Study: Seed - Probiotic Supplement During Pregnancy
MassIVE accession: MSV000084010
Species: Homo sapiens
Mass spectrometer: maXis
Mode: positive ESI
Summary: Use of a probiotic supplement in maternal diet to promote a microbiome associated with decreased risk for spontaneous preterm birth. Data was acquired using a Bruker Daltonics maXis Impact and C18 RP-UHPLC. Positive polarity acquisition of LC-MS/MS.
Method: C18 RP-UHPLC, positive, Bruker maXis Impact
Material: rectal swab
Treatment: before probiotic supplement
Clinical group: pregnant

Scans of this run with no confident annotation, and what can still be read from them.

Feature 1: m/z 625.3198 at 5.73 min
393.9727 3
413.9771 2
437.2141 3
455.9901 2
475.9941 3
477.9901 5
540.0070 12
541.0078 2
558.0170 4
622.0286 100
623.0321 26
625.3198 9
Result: Best ion formula, uncertain: C30H50NaO12+. Another ion of the same compound would help confirm this. Some main peaks are unassigned, so the spectrum may be mixed.

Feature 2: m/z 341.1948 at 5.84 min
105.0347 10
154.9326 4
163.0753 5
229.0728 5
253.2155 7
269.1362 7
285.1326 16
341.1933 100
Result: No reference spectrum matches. Tentative formulas, best first: C18H29O6+ (90% of fragment height); C16H30NaO6+ (78% of fragment height). Losses from the precursor: C4H8 to 285.1326.

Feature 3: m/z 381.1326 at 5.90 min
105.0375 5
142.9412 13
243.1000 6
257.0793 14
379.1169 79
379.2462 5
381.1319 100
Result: Ion formula C20H22NaO6+; adduct and structure open. A better scan would help confirm this.

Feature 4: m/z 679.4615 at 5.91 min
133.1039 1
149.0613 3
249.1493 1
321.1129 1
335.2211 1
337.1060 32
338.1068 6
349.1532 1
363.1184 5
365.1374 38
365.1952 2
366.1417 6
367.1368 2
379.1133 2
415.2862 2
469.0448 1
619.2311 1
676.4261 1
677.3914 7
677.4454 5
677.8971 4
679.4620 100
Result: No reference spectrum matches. Tentative formulas, best first: C42H63O7+ (75% of fragment height).

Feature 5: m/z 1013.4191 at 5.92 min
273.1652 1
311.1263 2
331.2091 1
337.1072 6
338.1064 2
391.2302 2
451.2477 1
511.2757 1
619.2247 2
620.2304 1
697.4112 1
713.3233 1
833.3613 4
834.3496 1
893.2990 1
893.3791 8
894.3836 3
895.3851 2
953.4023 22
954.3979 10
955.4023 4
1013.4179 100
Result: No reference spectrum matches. Formula: undetermined. Losses from the precursor: C2H4O2 to 953.4023, C6H12O6 to 833.3613.

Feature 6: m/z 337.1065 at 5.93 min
77.0402 1 C6H5+ phenyl
105.0351 22 C7H5O+ benzoyl
106.0386 4
107.0408 1
149.0617 13 C9H9O2+ (piece *CCOC(=O)c1ccccc1)
150.0643 3
160.9925 9
161.9959 2
179.0036 6
180.0084 1
197.0140 6
198.0154 1
215.0224 2
216.0287 1
229.0476 1
249.0450 1
337.1058 100 precursor
Result: Likely Diethylene glycol dibenzoate, O=C(OCCOCCOC(=O)c1ccccc1)c1ccccc1 (C18H18O5, [M+Na]+). Likely class: Benzene and substituted derivatives. (p = 0.87).
Candidates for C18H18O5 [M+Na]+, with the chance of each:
- 0.87 Diethylene glycol dibenzoate, O=C(OCCOCCOC(=O)c1ccccc1)c1ccccc1
- 0.13 not listed

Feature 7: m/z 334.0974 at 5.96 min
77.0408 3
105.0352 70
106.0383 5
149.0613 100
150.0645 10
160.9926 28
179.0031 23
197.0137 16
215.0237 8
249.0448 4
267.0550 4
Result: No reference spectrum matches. Formula: undetermined.

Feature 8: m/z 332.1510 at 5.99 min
77.0412 3
105.0351 72 C7H5O+ benzoyl
106.0386 4
149.0611 100 C9H9O2+ (piece *CCOC(=O)c1ccccc1)
150.0644 9
160.9928 34
161.9952 2
179.0029 32
197.0138 24
215.0242 13
249.0437 5
267.0548 4
285.0671 2
Result: Likely Diethylene glycol dibenzoate, O=C(OCCOCCOC(=O)c1ccccc1)c1ccccc1 (C18H18O5, [M+NH4]+). Likely class: Benzene and substituted derivatives. (p = 0.88).
Candidates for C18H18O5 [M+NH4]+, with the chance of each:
- 0.88 Diethylene glycol dibenzoate, O=C(OCCOCCOC(=O)c1ccccc1)c1ccccc1
- 0.12 not listed

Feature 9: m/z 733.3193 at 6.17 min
157.1023 10 C12H13+
158.1064 3
175.1379 3
233.1770 3 C12H25O4+
240.0892 3
295.1470 5
337.1096 7
351.2122 5
409.1743 3
421.1993 3
433.2185 8
493.2370 10
553.2597 8 C33H38NaO6+
554.2640 4
613.2777 19
614.2840 7
615.2872 4
617.2361 3 C33H38NaO10+
673.2993 42 C37H46NaO10+
674.3094 11
675.3080 3 C37H48NaO10+
733.3196 100 precursor
Result: Best ion formula, uncertain: C39H50NaO12+. (p = 0.59)

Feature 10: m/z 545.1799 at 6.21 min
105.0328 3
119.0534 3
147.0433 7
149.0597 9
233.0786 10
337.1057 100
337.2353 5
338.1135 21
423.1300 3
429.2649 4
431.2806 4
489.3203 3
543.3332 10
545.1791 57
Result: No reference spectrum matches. Tentative formulas, best first: C26H34NaO9S+ (78% of fragment height).

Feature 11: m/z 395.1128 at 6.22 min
105.0351 38 C7H5O+
149.0618 100 C9H9O2+
150.0639 18
163.0759 20 C10H11O2+
197.0146 6
229.0781 7
231.0578 6
243.0918 6
245.0814 27
337.2390 6
353.2019 11
357.1465 9
371.2047 5
379.3137 22
380.3231 11
Result: Best ion formula, uncertain: C20H20NaO7+. (p = 0.68).
Candidates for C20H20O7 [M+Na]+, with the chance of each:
- 0.15 O=C(COCCOC(=O)c1ccccc1)OCCOC(=O)c1ccccc1 (in silico)
- 0.85 not listed

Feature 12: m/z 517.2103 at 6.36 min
105.0355 12 C7H5O+
113.0621 4
149.0616 100 C9H9O2+
150.0651 11
193.0875 7 C11H13O3+
Result: Best ion formula, uncertain: C27H33O10+. Likely class: Benzene and substituted derivatives. (p = 0.90)

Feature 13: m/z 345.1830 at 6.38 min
105.0343 8 C7H5O+
158.9839 4
160.9926 1
163.0783 9
192.9600 1
215.0462 11 C7H13NaO4P+
233.0570 16 C7H15NaO5P+
255.2365 3
289.1199 50 C11H23NaO5P+
290.1238 7
345.1830 100 precursor
Result: Ion C15H31NaO5P+, likely [M+Na]+ of C15H31O5P; structure open. Likely class: Organic phosphonic acids and derivatives. (p = 0.78).
Candidates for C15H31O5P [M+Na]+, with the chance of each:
- 0.46 butyl 3-dibutoxyphosphorylpropanoate, CCCCOC(=O)CCP(=O)(OCCCC)OCCCC
- 0.07 butyl 2-dibutoxyphosphorylpropanoate, CCCCOC(=O)C(C)P(=O)(OCCCC)OCCCC
- 0.47 not listed

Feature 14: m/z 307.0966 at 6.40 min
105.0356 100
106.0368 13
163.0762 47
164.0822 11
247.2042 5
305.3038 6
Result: Best ion formula, uncertain: C17H16NaO4+. A better scan would help confirm this. Some main peaks are unassigned, so the spectrum may be mixed.

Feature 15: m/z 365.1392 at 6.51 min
105.0355 13 C7H5O+
106.0392 2
160.9935 3
161.9965 1
163.0772 3 C10H11O2+
164.0805 1
179.0035 2
197.0142 1
215.0234 1
243.0651 1
243.1005 1
365.1384 100 precursor
Result: [M+Na]+ of C20H22O5; best candidate, uncertain: Di(propylene glycol) dibenzoate, CC(COCC(C)OC(=O)c1ccccc1)OC(=O)c1ccccc1. Likely class: Benzene and substituted derivatives. (p = 0.54).
Candidates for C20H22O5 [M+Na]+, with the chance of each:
- 0.54 Di(propylene glycol) dibenzoate, CC(COCC(C)OC(=O)c1ccccc1)OC(=O)c1ccccc1
- 0.16 2-(2-benzoyloxypropoxy)propyl benzoate, CC(COC(=O)c1ccccc1)OCC(C)OC(=O)c1ccccc1
- 0.07 2-(1-benzoyloxypropan-2-yloxy)propyl benzoate, CC(COC(=O)c1ccccc1)OC(C)COC(=O)c1ccccc1
- 0.23 not listed

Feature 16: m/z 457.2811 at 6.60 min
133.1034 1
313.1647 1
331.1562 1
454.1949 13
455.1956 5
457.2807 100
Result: Best ion formula, uncertain: C22H42NaO8+.

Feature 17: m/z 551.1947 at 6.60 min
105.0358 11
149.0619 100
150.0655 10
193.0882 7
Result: Best ion formula, uncertain: C30H31O10+. A better scan would help confirm this. Some main peaks are unassigned, so the spectrum may be mixed.

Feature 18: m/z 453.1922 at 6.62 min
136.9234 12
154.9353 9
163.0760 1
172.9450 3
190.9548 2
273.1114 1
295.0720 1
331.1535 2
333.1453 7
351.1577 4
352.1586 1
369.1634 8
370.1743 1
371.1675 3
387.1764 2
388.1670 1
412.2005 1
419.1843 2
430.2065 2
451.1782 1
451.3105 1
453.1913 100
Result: Ion C24H30NaO7+, likely [M+Na]+ of C24H30O7; structure open.

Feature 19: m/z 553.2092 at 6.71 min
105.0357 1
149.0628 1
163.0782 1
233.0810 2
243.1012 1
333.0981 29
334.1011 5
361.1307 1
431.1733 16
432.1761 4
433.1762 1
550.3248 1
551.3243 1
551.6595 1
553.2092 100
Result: Best ion formula, uncertain: C28H34NaO10+. A better scan would help confirm this. (p = 0.71).
Candidates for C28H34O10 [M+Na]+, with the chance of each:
- 0.34 bis[2-(2-benzoyloxyethoxy)ethyl] hexanedioate, O=C(CCCCC(=O)OCCOCCOC(=O)c1ccccc1)OCCOCCOC(=O)c1ccccc1
- 0.66 not listed

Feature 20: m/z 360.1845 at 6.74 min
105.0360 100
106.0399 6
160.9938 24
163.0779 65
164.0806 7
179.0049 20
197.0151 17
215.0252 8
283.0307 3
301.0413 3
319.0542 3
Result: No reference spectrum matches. Tentative formulas, best first: C17H30NO5S+ (80% of fragment height).

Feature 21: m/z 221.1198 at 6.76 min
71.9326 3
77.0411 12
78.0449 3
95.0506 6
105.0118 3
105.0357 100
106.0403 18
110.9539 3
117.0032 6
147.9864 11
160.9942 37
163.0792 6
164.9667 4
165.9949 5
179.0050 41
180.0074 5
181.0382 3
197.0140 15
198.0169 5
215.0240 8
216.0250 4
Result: Best ion formula, uncertain: C13H17O3+. A better scan would help confirm this. Some main peaks are unassigned, so the spectrum may be mixed.

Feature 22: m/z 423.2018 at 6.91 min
93.0730 1
197.0128 1
227.2014 1 C14H27O2+
251.0816 1
275.0858 1
277.0963 1
311.0737 1
321.1209 1
353.2030 1
363.2500 1
367.1389 17 C16H24NaO8+
368.1425 3
369.1429 1
379.1653 1
421.2673 1
423.2018 100 precursor
Result: Best ion formula, uncertain: C20H32NaO8+. Another ion of the same compound would help confirm this. (p = 0.67)
